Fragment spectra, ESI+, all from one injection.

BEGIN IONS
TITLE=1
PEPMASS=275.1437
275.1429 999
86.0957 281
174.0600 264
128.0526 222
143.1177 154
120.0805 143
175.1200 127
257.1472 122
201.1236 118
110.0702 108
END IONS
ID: By mass alone: 86.0957 C5H12N+. It comes off at 156 s.

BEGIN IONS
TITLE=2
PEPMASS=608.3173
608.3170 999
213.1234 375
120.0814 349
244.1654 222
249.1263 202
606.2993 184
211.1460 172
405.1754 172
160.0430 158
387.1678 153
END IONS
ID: By mass alone: 120.0814 C8H10N+. It comes off at 180 s.

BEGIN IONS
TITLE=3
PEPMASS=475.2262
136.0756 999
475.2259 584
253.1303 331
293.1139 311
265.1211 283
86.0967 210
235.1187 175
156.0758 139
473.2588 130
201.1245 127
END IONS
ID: By mass alone: 86.0967 C5H12N+. It comes off at 160 s.

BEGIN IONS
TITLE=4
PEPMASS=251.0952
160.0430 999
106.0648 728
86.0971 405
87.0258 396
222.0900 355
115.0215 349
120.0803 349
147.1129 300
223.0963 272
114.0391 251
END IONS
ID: By mass alone: 86.0971 C5H12N+. Formula candidates: C12H16N2O2P+ (63% of fragment height). It comes off at 147 s.

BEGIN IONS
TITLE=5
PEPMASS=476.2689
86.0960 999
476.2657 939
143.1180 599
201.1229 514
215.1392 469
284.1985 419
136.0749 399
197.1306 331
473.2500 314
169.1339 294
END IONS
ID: By mass alone: 86.0960 C5H12N+. It comes off at 148 s.

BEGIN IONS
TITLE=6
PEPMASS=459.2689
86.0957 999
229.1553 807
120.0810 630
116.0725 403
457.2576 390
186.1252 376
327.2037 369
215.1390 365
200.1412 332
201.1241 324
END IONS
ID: By mass alone: 120.0810 C8H10N+, 86.0957 C5H12N+. It comes off at 177 s.

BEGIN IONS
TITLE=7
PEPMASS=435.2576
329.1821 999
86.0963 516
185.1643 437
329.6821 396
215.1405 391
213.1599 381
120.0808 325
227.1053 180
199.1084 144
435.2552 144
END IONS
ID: By mass alone: 86.0963 C5H12N+. It comes off at 149 s.

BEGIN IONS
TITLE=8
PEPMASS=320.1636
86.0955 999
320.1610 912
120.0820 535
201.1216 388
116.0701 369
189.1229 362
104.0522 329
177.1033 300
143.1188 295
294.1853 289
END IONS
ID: Tentative composition C16H22N3O4+. This scan alone may not settle the call. Estimated probability 0.73. It comes off at 145 s.
Ranked candidates for C16H21N3O4 [M+H]+: Gly-Phe-Pro, NCC(=O)NC(Cc1ccccc1)C(=O)N1CCCC1C(=O)O 0.06 | Gly-Pro-Phe, NCC(=O)N1CCCC1C(=O)NC(Cc1ccccc1)C(=O)O 0.06 | not listed 0.88
Annotated peaks: 86.0955 = C5H12N+ | 116.0701 = C5H10NO2+ | 120.0820 = C8H10N+ | 143.1188 = C7H15N2O+ loss of C9H7NO3 | 177.1033 = C10H13N2O+ loss of C6H9NO3 | 189.1229 = C8H17N2O3+ loss of C8H5NO | 201.1216 = C9H17N2O3+ loss of C7H5NO | 320.1610 = precursor

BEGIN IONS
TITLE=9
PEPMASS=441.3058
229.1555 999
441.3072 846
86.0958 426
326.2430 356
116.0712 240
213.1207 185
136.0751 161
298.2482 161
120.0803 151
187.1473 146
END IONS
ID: Likely formula C22H40N4O5 ([M+H]+, ion C22H41N4O5+). Estimated probability 0.90. It comes off at 170 s.
Annotated peaks: 86.0958 = C5H12N+ | 116.0712 = C5H10NO2+ | 120.0803 = C8H10N+ | 136.0751 = C8H10NO+ | 187.1473 = C14H19+ | 213.1207 = C5H17N4O5+ | 229.1555 = C11H21N2O3+ | 298.2482 = C16H32N3O2+ loss of C6H9NO3 | 326.2430 = C17H32N3O3+ loss of C5H9NO2 | 441.3072 = precursor

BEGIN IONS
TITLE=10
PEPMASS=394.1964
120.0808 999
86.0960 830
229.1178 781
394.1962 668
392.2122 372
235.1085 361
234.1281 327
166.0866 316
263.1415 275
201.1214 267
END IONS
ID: Likely formula C19H27N3O6 ([M+H]+, ion C19H28N3O6+). Estimated probability 0.79. It comes off at 170 s.
Ranked candidates for C19H27N3O6 [M+H]+: Leu-Asp-Phe, CC(C)CC(N)C(=O)NC(CC(=O)O)C(=O)NC(Cc1ccccc1)C(=O)O 0.14 | Asp-Leu-Phe, CC(C)CC(NC(=O)C(N)CC(=O)O)C(=O)NC(Cc1ccccc1)C(=O)O 0.09 | Ile-Asp-Phe, CCC(C)C(N)C(=O)NC(CC(=O)O)C(=O)NC(Cc1ccccc1)C(=O)O 0.07 | Asp-Ile-Phe, CCC(C)C(NC(=O)C(N)CC(=O)O)C(=O)NC(Cc1ccccc1)C(=O)O 0.06 | not listed 0.64
Annotated peaks: 86.0960 = C5H12N+ | 120.0808 = C8H10N+ | 166.0866 = C9H12NO2+ | 201.1214 = C9H17N2O3+ loss of C10H11NO3 | 229.1178 = C10H17N2O4+ loss of C9H11NO2 | 234.1281 = C17H16N+ loss of C2H12N2O6 | 235.1085 = C12H15N2O3+ loss of C7H13NO3 | 394.1962 = precursor

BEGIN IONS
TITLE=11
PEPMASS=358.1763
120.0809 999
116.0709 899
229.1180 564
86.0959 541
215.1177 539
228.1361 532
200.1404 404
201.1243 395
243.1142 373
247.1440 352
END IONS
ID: Tentative composition C17H25N3NaO4+. This ion alone may not settle the call. Estimated probability 0.55. It comes off at 156 s.
Annotated peaks: 86.0959 = C5H12N+ | 116.0709 = C5H10NO2+ | 120.0809 = C8H10N+ | 215.1177 = C13H15N2O+ loss of C4H10NNaO3 | 243.1142 = C14H15N2O2+ loss of C3H10NNaO2

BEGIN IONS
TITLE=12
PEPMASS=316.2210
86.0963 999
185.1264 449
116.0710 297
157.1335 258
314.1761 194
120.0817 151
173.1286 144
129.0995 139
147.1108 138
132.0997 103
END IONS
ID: Likely formula C15H29N3O4 ([M+H]+, ion C15H30N3O4+). This scan alone may not settle the call. Estimated probability 0.71. It comes off at 155 s.
Ranked candidates for C15H29N3O4 [M+H]+: Leu-Ala-Leu, CC(C)CC(N)C(=O)NC(C)C(=O)NC(CC(C)C)C(=O)O 0.11 | Ala-Ile-Ile, CCC(C)C(NC(=O)C(NC(=O)C(C)N)C(C)CC)C(=O)O 0.05 | Ala-Leu-Leu, CC(C)CC(NC(=O)C(CC(C)C)NC(=O)C(C)N)C(=O)O 0.04 | Ala-Ile-Leu, CCC(C)C(NC(=O)C(C)N)C(=O)NC(CC(C)C)C(=O)O 0.03 | Ala-Leu-Ile, CCC(C)C(NC(=O)C(CC(C)C)NC(=O)C(C)N)C(=O)O 0.03 | not listed 0.74
Annotated peaks: 86.0963 = C5H12N+ | 116.0710 = C5H10NO2+ | 120.0817 = C8H10N+ loss of C7H20N2O4 | 157.1335 = C8H17N2O+ loss of C7H13NO3 | 173.1286 = C8H17N2O2+ loss of C7H13NO2 | 185.1264 = C9H17N2O2+ loss of C6H13NO2

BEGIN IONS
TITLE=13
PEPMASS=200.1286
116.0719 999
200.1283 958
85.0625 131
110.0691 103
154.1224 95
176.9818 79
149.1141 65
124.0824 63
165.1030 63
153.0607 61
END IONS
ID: Likely formula C10H17NO3 ([M+H]+, ion C10H18NO3+). This scan alone may not settle the call. Estimated probability 0.79. It comes off at 177 s.
Annotated peaks: 116.0719 = C5H10NO2+ loss of C5H8O | 154.1224 = C9H16NO+ loss of CH2O2 | 200.1283 = precursor

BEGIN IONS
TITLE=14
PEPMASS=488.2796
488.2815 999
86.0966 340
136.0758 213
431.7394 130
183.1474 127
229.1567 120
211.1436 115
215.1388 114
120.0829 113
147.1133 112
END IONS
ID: By mass alone: 86.0966 C5H12N+. It comes off at 182 s.

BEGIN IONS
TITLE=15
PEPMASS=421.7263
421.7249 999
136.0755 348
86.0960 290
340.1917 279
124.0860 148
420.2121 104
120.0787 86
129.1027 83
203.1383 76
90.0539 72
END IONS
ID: By mass alone: 90.0539 C3H8NO2+, 86.0960 C5H12N+. It comes off at 170 s.

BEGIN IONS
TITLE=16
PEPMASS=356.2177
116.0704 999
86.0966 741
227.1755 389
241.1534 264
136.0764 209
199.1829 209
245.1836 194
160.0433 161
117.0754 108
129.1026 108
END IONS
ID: Tentative composition C17H30N3O5+. Estimated probability 0.50. It comes off at 186 s.
Annotated peaks: 86.0966 = C5H12N+ | 116.0704 = C5H10NO2+ | 129.1026 = C6H13N2O+ | 136.0764 = C8H10NO+ | 227.1755 = C12H23N2O2+ loss of C5H7NO3 | 241.1534 = C12H21N2O3+ loss of C5H9NO2 | 245.1836 = C12H25N2O3+ loss of C5H5NO2

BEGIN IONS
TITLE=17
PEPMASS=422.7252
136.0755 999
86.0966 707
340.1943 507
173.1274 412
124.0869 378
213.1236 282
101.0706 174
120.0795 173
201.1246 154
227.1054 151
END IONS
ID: By mass alone: 101.0706 C4H9N2O+, 86.0966 C5H12N+. It comes off at 168 s.

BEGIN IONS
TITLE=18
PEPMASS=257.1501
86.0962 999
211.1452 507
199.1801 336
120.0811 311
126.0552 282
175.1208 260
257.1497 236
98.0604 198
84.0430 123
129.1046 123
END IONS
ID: Tentative composition C12H21N2O4+. Estimated probability 0.61. It comes off at 150 s.
Annotated peaks: 84.0430 = C4H6NO+ loss of C8H15NO3 | 86.0962 = C5H12N+ loss of C7H9NO4 | 98.0604 = C5H8NO+ loss of C7H13NO3 | 120.0811 = C8H10N+ loss of C4H11NO4 | 126.0552 = C6H8NO2+ loss of C6H13NO2 | 211.1452 = C11H19N2O2+ loss of CH2O2 | 257.1497 = precursor

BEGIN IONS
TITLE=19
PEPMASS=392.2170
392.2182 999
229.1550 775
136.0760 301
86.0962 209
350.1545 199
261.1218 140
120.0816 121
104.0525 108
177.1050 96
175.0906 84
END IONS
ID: Tentatively Tyr-Pro-Ile, CCC(C)C(NC(=O)C1CCCN1C(=O)C(N)Cc1ccc(O)cc1)C(=O)O or a related isomer (C20H29N3O5, [M+H]+). Estimated probability 0.51. It comes off at 148 s.
Ranked candidates for C20H29N3O5 [M+H]+: Tyr-Pro-Ile, CCC(C)C(NC(=O)C1CCCN1C(=O)C(N)Cc1ccc(O)cc1)C(=O)O 0.07 | Tyr-Pro-Leu, CC(C)CC(NC(=O)C1CCCN1C(=O)C(N)Cc1ccc(O)cc1)C(=O)O 0.04 | not listed 0.89
Annotated peaks: 86.0962 = C5H12N+ | 120.0816 = C8H10N+ | 136.0760 = C8H10NO+ | 229.1550 = C11H21N2O3+ loss of C9H9NO2 | 261.1218 = C14H17N2O3+ loss of C6H13NO2 | 392.2182 = precursor

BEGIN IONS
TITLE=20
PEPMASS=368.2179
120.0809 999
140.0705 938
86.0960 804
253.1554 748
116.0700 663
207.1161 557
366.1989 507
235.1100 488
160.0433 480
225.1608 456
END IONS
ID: Likely formula C18H29N3O5 ([M+H]+, ion C18H30N3O5+). This scan alone may not settle the call. Estimated probability 0.73. It comes off at 177 s.
Ranked candidates for C18H29N3O5 [M+H]+: CCC(C)C(NC(=O)C1CCCN1C(C)=O)C(=O)N1CCCC1C(=O)O (in silico) 0.06 | CC(=O)N1CCCC1C(=O)NC(CC(C)C)C(=O)N1CCCC1C(=O)O (in silico) 0.04 | not listed 0.90
Annotated peaks: 86.0960 = C5H12N+ | 116.0700 = C5H10NO2+ | 120.0809 = C8H10N+ | 140.0705 = C7H10NO2+ | 207.1161 = C16H15+ loss of C2H15N3O5 | 225.1608 = C12H21N2O2+ loss of C6H9NO3 | 253.1554 = C13H21N2O3+ loss of C5H9NO2

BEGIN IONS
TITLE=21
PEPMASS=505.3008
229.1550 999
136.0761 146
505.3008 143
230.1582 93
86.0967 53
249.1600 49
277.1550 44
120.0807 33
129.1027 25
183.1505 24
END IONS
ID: Tentatively CCC(C)C(NC(=O)C1CCCN1C(=O)C(NC(=O)C(N)Cc1ccc(O)cc1)C(C)CC)C(=O)O or a related isomer (C26H40N4O6, [M+H]+). Estimated probability 0.53. It comes off at 180 s.
Ranked candidates for C26H40N4O6 [M+H]+: CCC(C)C(NC(=O)C1CCCN1C(=O)C(NC(=O)C(N)Cc1ccc(O)cc1)C(C)CC)C(=O)O 0.38 | CCC(C)C(NC(=O)C1CCCN1C(=O)C(CC(C)C)NC(=O)C(N)Cc1ccc(O)cc1)C(=O)O (in silico) 0.03 | CCC(C)C(NC(=O)C(N)Cc1ccc(O)cc1)C(=O)N1CCCC1C(=O)NC(CC(C)C)C(=O)O (in silico) 0.03 | not listed 0.56
Annotated peaks: 86.0967 = C5H12N+ | 136.0761 = C8H10NO+ | 229.1550 = C11H21N2O3+ | 249.1600 = C14H21N2O2+ | 277.1550 = C15H21N2O3+ | 505.3008 = precursor

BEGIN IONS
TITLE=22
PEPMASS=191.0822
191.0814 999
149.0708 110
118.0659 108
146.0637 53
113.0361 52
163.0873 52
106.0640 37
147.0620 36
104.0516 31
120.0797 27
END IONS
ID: Likely formula C10H10N2O2 ([M+H]+, ion C10H11N2O2+). Estimated probability 0.71. It comes off at 173 s.
Annotated peaks: 106.0640 = C7H8N+ loss of C3H3NO2 | 113.0361 = C4H5N2O2+ loss of C6H6 | 118.0659 = C8H8N+ loss of C2H3NO2 | 120.0797 = C8H10N+ loss of C2HNO2 | 149.0708 = C8H9N2O+ loss of C2H2O | 163.0873 = C9H11N2O+ loss of CO | 191.0814 = precursor

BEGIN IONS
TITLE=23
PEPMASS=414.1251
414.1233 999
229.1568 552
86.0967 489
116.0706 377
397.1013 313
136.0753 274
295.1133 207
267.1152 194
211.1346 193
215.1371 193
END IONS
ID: By mass alone: 116.0706 C5H10NO2+, 86.0967 C5H12N+. It comes off at 148 s.

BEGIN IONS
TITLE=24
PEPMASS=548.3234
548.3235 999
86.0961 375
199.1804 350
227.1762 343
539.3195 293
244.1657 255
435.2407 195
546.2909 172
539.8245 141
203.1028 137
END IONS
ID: By mass alone: 86.0961 C5H12N+. It comes off at 165 s.

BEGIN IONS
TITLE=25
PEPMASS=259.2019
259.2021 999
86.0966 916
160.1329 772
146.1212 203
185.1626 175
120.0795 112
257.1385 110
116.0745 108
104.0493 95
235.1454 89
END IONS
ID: Likely formula C13H26N2O3 ([M+H]+, ion C13H27N2O3+). Estimated probability 0.82. It comes off at 186 s.
Ranked candidates for C13H26N2O3 [M+H]+: CCC(C)C(NC(=O)C(N)CC(C)C)C(=O)OC (in silico) 0.04 | Leu-leu-ome, COC(=O)C(CC(C)C)NC(=O)C(N)CC(C)C 0.03 | CCCCCC(N)C(=O)NC(C(=O)O)C(C)CC (in silico) 0.03 | not listed 0.90
Annotated peaks: 86.0966 = C5H12N+ loss of C8H15NO3 | 104.0493 = C7H6N+ loss of C6H21NO3 | 120.0795 = C8H10N+ loss of C5H17NO3 | 160.1329 = C8H18NO2+ loss of C5H9NO | 259.2021 = precursor

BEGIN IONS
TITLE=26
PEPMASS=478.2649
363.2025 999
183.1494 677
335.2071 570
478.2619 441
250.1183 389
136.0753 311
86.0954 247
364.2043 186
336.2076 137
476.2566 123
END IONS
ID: Likely formula C23H35N5O6 ([M+H]+, ion C23H36N5O6+). This scan alone may not settle the call. Estimated probability 0.72. It comes off at 153 s.
Annotated peaks: 86.0954 = C5H12N+ | 136.0753 = C8H10NO+ | 183.1494 = C10H19N2O+ | 250.1183 = C12H16N3O3+ | 335.2071 = C17H27N4O3+ loss of C6H9NO3 | 363.2025 = C18H27N4O4+ loss of C5H9NO2 | 478.2619 = precursor

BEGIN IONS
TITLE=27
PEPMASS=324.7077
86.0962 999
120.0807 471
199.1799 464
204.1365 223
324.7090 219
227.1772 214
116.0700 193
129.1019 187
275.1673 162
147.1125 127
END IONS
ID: By mass alone: 116.0700 C5H10NO2+, 86.0962 C5H12N+. It comes off at 161 s.

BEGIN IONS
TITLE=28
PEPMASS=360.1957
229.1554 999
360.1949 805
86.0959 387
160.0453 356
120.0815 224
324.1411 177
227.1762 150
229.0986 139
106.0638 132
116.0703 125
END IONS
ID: Tentative composition C16H30N3O4S+. Estimated probability 0.58. It comes off at 179 s.
Ranked candidates for C16H29N3O4S [M+H]+: Met-Pro-Ile, CCC(C)C(NC(=O)C1CCCN1C(=O)C(N)CCSC)C(=O)O 0.31 | CSCCC(N)C(=O)N1CCC(C(=O)NC(C(=O)O)C(C)C)CC1 0.12 | Met-Pro-Leu, CSCCC(N)C(=O)N1CCCC1C(=O)NC(CC(C)C)C(=O)O 0.04 | not listed 0.53
Annotated peaks: 86.0959 = C5H12N+ | 106.0638 = C7H8N+ | 116.0703 = C5H10NO2+ | 120.0815 = C8H10N+ | 227.1762 = C12H23N2O2+ loss of C4H7NO2S | 229.0986 = C10H17N2O2S+ loss of C6H13NO2 | 229.1554 = C11H21N2O3+ loss of C5H9NOS | 360.1949 = precursor

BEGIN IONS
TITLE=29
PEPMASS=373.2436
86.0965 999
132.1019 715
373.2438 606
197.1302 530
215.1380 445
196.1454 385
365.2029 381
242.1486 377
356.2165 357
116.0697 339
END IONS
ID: Tentatively Gln-Leu-Ile, CCC(C)C(NC(=O)C(CC(C)C)NC(=O)C(N)CCC(N)=O)C(=O)O or a related isomer (C17H32N4O5, [M+H]+). Estimated probability 0.50. It comes off at 154 s.
Ranked candidates for C17H32N4O5 [M+H]+: Gln-Leu-Leu, CC(C)CC(NC(=O)C(CC(C)C)NC(=O)C(N)CCC(N)=O)C(=O)O 0.06 | Gln-Ile-Leu, CCC(C)C(NC(=O)C(N)CCC(N)=O)C(=O)NC(CC(C)C)C(=O)O 0.04 | Gln-Leu-Ile, CCC(C)C(NC(=O)C(CC(C)C)NC(=O)C(N)CCC(N)=O)C(=O)O 0.03 | not listed 0.87
Annotated peaks: 86.0965 = C5H12N+ | 116.0697 = C5H10NO2+ | 132.1019 = C6H14NO2+ | 196.1454 = C10H18N3O+ loss of C7H15NO4 | 215.1380 = C10H19N2O3+ loss of C7H14N2O2 | 242.1486 = C11H20N3O3+ loss of C6H13NO2 | 356.2165 = C17H30N3O5+ loss of NH3 | 373.2438 = precursor

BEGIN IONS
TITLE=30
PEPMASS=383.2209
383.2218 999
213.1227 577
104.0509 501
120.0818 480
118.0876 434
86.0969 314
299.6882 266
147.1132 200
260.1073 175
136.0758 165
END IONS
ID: By mass alone: 118.0876 C5H12NO2+, 86.0969 C5H12N+. It comes off at 185 s.

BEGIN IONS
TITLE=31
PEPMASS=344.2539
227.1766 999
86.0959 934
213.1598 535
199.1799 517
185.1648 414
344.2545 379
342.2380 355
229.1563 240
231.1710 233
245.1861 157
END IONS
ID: Tentatively Leu-Ile-Val, CCC(C)C(NC(=O)C(N)CC(C)C)C(=O)NC(C(=O)O)C(C)C or a related isomer (C17H33N3O4, [M+H]+). Estimated probability 0.50. It comes off at 169 s.
Annotated peaks: 86.0959 = C5H12N+ | 185.1648 = C10H21N2O+ loss of C7H13NO3 | 199.1799 = C11H23N2O+ loss of C6H11NO3 | 213.1598 = C11H21N2O2+ loss of C6H13NO2 | 227.1766 = C12H23N2O2+ loss of C5H11NO2 | 231.1710 = C11H23N2O3+ loss of C6H11NO | 245.1861 = C12H25N2O3+ loss of C5H9NO | 344.2545 = precursor

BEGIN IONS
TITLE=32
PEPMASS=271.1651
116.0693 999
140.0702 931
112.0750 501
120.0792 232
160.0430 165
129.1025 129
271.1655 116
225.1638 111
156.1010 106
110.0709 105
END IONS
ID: Tentative composition C13H23N2O4+. Estimated probability 0.59. It comes off at 158 s.
Annotated peaks: 112.0750 = C6H10NO+ loss of C7H13NO3 | 116.0693 = C5H10NO2+ loss of C8H13NO2 | 120.0792 = C8H10N+ loss of C5H13NO4 | 129.1025 = C6H13N2O+ loss of C7H10O3 | 140.0702 = C7H10NO2+ loss of C6H13NO2 | 156.1010 = C8H14NO2+ loss of C5H9NO2 | 271.1655 = precursor

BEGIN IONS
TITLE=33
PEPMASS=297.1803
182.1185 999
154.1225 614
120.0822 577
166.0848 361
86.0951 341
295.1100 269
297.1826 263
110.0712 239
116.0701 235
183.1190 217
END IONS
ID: Tentative composition C15H25N2O4+. This scan alone may not settle the call. Estimated probability 0.63. It comes off at 182 s.
Annotated peaks: 86.0951 = C5H12N+ | 116.0701 = C5H10NO2+ loss of C10H15NO2 | 120.0822 = C8H10N+ loss of C7H15NO4 | 154.1225 = C9H16NO+ loss of C6H9NO3 | 166.0848 = C9H12NO2+ loss of C6H13NO2 | 182.1185 = C10H16NO2+ loss of C5H9NO2 | 297.1826 = precursor

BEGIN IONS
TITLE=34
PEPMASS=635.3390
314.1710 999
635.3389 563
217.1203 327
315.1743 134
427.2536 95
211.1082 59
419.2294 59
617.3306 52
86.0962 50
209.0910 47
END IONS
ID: Likely formula C30H46N6O9 ([M+H]+, ion C30H47N6O9+). Estimated probability 0.73. It comes off at 160 s.
Annotated peaks: 86.0962 = C5H12N+ | 209.0910 = C10H13N2O3+ | 211.1082 = C10H15N2O3+ | 314.1710 = C14H24N3O5+ | 617.3306 = C30H45N6O8+ loss of H2O | 635.3389 = precursor

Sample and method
Organism or sample type: Mus musculus
Acquired on: maXis
Preparation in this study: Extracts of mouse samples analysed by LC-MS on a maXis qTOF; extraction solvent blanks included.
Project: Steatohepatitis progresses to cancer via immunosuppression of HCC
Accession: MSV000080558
